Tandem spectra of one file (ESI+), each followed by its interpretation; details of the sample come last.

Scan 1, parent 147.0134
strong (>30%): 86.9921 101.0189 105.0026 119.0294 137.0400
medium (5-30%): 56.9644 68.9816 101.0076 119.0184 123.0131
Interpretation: Reads as magnesium adduct ion (MgC3H7O5+). Observed at 0.8 min.

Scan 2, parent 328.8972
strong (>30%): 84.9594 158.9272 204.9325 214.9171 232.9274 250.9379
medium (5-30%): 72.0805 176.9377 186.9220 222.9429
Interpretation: Reads as inorganic or metal-containing ion. Observed at 0.8 min.

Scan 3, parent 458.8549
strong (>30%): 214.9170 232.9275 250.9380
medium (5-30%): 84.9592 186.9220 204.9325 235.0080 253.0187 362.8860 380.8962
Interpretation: Reads as inorganic or metal-containing ion. Observed at 0.8 min.

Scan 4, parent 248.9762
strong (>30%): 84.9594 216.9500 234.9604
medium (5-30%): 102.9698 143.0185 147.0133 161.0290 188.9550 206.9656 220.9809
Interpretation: Reads as inorganic or metal-containing ion. Observed at 0.8 min.

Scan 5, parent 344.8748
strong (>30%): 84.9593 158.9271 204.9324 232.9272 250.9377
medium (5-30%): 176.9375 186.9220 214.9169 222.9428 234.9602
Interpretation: Reads as inorganic or metal-containing ion. Observed at 0.8 min.

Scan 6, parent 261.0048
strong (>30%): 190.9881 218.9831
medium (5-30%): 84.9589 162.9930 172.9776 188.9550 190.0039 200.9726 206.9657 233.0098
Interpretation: Reads as inorganic or metal-containing ion. Observed at 0.8 min.

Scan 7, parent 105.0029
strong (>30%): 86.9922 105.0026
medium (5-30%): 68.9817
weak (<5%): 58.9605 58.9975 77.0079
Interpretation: Reads as magnesium adduct ion (MgCH5O4+). Observed at 0.8 min.

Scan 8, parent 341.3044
strong (>30%): 57.0694 [C4H9+] 71.0850 [C5H11+] 73.0462 91.0567
medium (5-30%): 57.0331 [C3H5O+] 81.0692 [C6H9+] 83.0849 [C6H11+] 85.1005 [C6H13+] 95.0848 [C7H11+] 341.3040 [precursor]
Interpretation: The ion is C21H41O3+. Observed at 0.8 min.

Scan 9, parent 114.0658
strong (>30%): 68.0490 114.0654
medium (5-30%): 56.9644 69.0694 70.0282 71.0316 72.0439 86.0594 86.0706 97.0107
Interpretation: Likely formula C4H7N3O ([M+H]+, ion C4H8N3O+). Observed at 0.8 min.

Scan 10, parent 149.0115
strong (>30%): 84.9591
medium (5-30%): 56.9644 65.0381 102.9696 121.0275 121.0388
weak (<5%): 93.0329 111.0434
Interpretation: Mass differences fit C2H6O to 102.9696. Observed at 0.8 min.

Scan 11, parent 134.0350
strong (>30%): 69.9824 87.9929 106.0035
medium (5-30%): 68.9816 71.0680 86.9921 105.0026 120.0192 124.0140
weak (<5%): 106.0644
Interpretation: Mass differences fit C2H4 to 106.0035, C2H6O to 87.9929. Observed at 0.8 min.

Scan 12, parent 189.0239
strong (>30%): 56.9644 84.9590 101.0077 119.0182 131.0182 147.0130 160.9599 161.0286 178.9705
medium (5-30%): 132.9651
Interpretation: Mass differences fit CO to 161.0286, C2H2O to 147.0130. Observed at 0.8 min.

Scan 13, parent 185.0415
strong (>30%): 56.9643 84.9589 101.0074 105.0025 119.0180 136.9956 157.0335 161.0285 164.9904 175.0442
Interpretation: Unassigned. Observed at 0.8 min.

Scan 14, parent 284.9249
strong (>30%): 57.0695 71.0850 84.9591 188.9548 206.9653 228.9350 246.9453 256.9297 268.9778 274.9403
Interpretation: Mass differences fit CO to 256.9297. Small ions: 71.0850 C5H11+, 57.0695 C4H9+. Observed at 0.8 min.

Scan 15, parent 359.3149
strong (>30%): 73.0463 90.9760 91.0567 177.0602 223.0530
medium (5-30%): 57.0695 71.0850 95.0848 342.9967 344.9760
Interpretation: The ion is C21H43O4+. Some main peaks are unassigned, so the spectrum may be mixed. Observed at 0.9 min.

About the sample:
Source: Homo sapiens
Instrument: Orbitrap Fusion Lumos
Study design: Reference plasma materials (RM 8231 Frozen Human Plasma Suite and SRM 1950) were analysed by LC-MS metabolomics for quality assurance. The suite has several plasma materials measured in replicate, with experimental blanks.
Material: plasma (NIST RM 8231 suite)
Group: suite 3 material C
Method: C18 HSS T3, positive mode
Extract: cold ethanol protein precipitation
Title: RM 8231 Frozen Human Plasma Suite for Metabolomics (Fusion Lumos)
